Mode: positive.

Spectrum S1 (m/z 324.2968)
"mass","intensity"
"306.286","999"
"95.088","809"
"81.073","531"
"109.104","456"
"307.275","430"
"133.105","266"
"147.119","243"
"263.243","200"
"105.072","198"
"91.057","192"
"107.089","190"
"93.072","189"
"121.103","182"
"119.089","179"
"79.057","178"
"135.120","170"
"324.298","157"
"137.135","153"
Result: Neutral losses: H2O to 306.286. No confident formula. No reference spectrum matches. Observed at 465 s.

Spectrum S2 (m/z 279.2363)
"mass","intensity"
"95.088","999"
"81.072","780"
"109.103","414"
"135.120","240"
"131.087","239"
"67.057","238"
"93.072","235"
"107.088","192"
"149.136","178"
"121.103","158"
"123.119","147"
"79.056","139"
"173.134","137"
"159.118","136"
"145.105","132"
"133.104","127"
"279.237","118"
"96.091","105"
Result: No confident formula. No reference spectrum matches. Observed at 428 s.

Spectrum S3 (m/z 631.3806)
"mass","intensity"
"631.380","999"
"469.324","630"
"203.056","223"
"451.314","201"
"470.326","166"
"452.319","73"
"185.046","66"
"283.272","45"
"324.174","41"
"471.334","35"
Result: Neutral losses: C6H10O5 to 469.324, C6H12O6 to 451.314. No confident formula. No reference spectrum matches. Observed at 474 s.

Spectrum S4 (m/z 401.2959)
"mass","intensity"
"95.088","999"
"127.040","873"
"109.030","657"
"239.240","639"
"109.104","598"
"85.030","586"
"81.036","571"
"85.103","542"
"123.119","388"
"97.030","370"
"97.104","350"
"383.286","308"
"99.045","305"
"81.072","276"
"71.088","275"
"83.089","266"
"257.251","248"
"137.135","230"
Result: Neutral losses: H2O to 383.286. Small ions: 99.045 C5H7O2+. No confident formula. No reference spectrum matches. Observed at 431 s.

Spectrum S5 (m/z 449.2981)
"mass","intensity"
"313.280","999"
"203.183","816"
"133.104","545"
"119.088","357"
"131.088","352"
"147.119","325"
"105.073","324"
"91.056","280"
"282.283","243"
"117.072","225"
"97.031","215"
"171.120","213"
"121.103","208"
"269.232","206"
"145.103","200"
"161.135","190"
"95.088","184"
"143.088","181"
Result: Neutral losses: C6H12O6 to 269.232. No confident formula. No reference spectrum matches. Observed at 424 s.

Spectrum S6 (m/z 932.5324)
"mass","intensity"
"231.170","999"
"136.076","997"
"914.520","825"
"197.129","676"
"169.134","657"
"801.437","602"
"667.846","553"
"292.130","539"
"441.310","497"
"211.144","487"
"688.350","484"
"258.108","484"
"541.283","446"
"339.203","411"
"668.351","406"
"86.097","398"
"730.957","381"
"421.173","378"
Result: Neutral losses: H2O to 914.520. Small ions: 86.097 C5H12N+. No confident formula. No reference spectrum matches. Observed at 334 s.

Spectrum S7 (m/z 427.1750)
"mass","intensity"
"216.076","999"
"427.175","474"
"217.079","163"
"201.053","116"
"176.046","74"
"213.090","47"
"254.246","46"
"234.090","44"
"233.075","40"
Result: Likely formula C22H28O7 ([M+Na]+, ion C22H28NaO7+). Confidence 0.85. Observed at 368 s.
Structure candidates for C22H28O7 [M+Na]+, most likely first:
  C=CCc1cc(OC)c(OC(C)C(O)c2cc(OC)c(O)c(OC)c2)c(OC)c1, p=17%
  C=CCc1cc(OC)c(OC(C)C(O)c2cc(O)c(OC)c(OC)c2)c(OC)c1, p=12%
  none of these, p=71%

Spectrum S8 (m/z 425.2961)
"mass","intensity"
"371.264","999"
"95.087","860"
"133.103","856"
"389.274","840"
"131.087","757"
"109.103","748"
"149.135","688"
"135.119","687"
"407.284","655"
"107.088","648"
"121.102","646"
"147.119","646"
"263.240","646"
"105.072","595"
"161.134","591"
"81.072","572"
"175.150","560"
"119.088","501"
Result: Neutral losses: H2O to 407.284, 2 H2O to 389.274, 3 H2O to 371.264. Small ions: 121.102 C9H13+. No confident formula. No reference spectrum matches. Observed at 419 s.

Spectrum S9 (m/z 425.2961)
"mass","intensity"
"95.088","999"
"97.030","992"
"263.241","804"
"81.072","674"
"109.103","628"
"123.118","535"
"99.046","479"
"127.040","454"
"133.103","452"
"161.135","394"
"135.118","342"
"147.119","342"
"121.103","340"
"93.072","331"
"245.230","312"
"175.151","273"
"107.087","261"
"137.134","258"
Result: Small ions: 135.118 C10H15+, 107.087 C8H11+. No confident formula. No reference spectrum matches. Observed at 422 s.

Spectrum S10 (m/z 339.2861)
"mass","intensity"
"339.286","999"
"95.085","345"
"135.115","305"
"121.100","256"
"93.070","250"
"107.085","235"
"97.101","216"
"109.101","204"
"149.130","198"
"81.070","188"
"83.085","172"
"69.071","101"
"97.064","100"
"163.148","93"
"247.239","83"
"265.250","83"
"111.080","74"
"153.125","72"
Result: Small ions: 109.101 C8H13+, 97.101 C7H13+, 93.070 C7H9+, 83.085 C6H11+, 81.070 C6H9+, 69.071 C5H9+. No confident formula. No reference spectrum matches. Observed at 514 s.

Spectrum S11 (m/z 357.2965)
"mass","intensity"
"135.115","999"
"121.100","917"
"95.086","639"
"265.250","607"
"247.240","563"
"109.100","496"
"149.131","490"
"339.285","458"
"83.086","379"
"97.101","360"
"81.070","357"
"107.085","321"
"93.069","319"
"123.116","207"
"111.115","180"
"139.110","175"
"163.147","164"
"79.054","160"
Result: Neutral losses: H2O to 339.285. Small ions: 97.101 C7H13+, 95.086 C7H11+, 83.086 C6H11+, 81.070 C6H9+. No confident formula. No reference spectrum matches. Observed at 516 s.

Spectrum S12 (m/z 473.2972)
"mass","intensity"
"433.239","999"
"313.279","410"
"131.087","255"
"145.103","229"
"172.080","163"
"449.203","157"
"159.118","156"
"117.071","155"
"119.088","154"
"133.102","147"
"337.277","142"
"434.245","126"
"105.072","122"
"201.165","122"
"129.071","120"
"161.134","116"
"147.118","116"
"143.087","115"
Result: Small ions: 161.134 C12H17+, 159.118 C12H15+, 147.118 C11H15+, 143.087 C11H11+, 133.102 C10H13+, 129.071 C10H9+, 117.071 C9H9+. No confident formula. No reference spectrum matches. Observed at 423 s.

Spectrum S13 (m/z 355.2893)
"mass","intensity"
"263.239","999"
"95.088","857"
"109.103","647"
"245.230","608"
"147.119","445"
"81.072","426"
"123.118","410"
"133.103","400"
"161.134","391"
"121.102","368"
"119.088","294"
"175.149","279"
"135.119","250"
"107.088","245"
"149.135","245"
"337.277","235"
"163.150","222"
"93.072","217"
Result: Neutral losses: H2O to 337.277. Small ions: 121.102 C9H13+. No confident formula. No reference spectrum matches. Observed at 408 s.

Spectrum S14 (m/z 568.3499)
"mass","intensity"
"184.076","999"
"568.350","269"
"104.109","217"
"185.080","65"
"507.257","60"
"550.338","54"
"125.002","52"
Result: Formula candidates: C30H50NO9+ (score 0.77, explains 59%). If right, neutral C30H49NO9, [M+H]+. Assuming C30H50NO9+: fragment formulas: 550.338 C30H48NO8+, 184.076 C12H10NO+. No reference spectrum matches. Observed at 414 s.

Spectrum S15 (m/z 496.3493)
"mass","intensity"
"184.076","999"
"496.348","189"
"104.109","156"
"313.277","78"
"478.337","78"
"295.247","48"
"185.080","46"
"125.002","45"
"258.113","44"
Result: Formula candidates: C28H50NO4S+ (score 0.16, explains 84%). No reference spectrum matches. Observed at 440 s.

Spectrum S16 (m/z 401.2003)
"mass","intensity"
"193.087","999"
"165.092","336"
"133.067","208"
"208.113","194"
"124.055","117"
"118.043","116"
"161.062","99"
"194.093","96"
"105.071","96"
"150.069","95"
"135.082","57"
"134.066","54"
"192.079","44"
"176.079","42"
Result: Small ions: 135.082 C9H11O+, 105.071 C8H9+. No confident formula. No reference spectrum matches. Observed at 404 s.

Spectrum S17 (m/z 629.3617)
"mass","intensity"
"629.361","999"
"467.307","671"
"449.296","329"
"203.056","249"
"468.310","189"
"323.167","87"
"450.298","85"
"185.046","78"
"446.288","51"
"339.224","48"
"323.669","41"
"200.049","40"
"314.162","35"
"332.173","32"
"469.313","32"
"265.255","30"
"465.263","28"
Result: Neutral losses: C6H10O5 to 467.307, C6H12O6 to 449.296. No confident formula. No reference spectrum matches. Observed at 445 s.

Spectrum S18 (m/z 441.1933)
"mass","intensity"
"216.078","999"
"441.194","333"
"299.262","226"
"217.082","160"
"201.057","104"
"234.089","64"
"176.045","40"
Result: Tentatively C=CCc1cc(OC)c(OC(C)C(O)c2cc(OC)c(OC)c(OC)c2)c(OC)c1 (C23H30O7, [M+Na]+). Confidence 0.63. Observed at 404 s.
Structure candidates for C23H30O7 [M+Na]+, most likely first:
  C=CCc1cc(OC)c(OC(C)C(O)c2cc(OC)c(OC)c(OC)c2)c(OC)c1, p=63%
  none of these, p=37%

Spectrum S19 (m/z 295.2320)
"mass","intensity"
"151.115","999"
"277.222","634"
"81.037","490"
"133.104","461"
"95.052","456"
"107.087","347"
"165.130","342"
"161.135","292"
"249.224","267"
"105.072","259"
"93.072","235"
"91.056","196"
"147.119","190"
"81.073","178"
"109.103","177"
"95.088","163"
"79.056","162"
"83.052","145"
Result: Neutral losses: H2O to 277.222. No confident formula. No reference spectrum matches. Observed at 446 s.

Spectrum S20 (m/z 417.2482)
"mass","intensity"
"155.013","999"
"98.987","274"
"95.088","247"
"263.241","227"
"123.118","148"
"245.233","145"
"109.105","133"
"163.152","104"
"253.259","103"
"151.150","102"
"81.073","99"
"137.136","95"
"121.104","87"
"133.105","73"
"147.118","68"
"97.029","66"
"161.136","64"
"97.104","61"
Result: Small ions: 147.118 C11H15+, 123.118 C9H15+. No confident formula. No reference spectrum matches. Observed at 456 s.

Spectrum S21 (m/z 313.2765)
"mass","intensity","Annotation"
"313.276","999","precursor"
"95.087","314","C7H11+"
"257.250","238","C16H33O2+ (C3H4O lost)"
"109.101","145","C8H13+"
"81.071","119","C6H9+"
"85.103","80",""
"97.105","80",""
"149.060","59",""
"239.238","57","C16H31O+ (C3H6O2 lost)"
"149.133","52","C11H17+ (C8H20O3 lost)"
"83.086","50","C6H11+"
"89.062","47",""
"123.118","46","C9H15+ (C10H22O3 lost)"
"275.259","46","C16H35O3+ (C3H2 lost)"
"69.071","37","C5H9+"
"71.088","37",""
"163.150","36",""
"276.255","36",""
Result: Tentatively the lipid MG 16:0 (C19H38O4, [M+H-H2O]+). Confidence 0.69. Observed at 504 s.

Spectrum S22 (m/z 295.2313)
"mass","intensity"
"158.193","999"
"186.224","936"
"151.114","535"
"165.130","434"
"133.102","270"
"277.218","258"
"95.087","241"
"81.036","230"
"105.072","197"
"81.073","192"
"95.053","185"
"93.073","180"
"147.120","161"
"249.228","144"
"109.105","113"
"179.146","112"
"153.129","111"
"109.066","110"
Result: No confident formula. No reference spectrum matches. Observed at 442 s.

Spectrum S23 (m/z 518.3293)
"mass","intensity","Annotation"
"184.075","999",""
"518.329","219","precursor"
"104.108","205","C5H14NO+"
"125.001","66","C2H6O4P+"
"185.078","64",""
"500.318","47","C26H47NO6P+ (H2O lost)"
Result: Likely formula C26H48NO7P ([M+H]+, ion C26H49NO7P+). Class: Glycerophospholipids. Confidence 0.89. Observed at 394 s.

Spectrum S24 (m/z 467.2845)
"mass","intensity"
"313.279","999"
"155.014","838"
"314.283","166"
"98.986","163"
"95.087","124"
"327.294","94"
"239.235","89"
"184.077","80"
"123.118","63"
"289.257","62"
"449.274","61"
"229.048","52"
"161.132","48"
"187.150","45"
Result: Small ions: 123.118 C9H15+, 95.087 C7H11+. No confident formula. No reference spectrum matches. Observed at 434 s.

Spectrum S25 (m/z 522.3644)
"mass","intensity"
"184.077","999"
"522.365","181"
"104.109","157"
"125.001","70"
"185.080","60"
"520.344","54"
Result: No confident formula. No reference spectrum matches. Observed at 449 s.

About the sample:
Source given for the study: food metagenome
MS platform: maXis
Material: food
Method: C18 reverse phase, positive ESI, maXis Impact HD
Extract: ethanol-water
Project: GFOP - Food - Plate1-26;28
MassIVE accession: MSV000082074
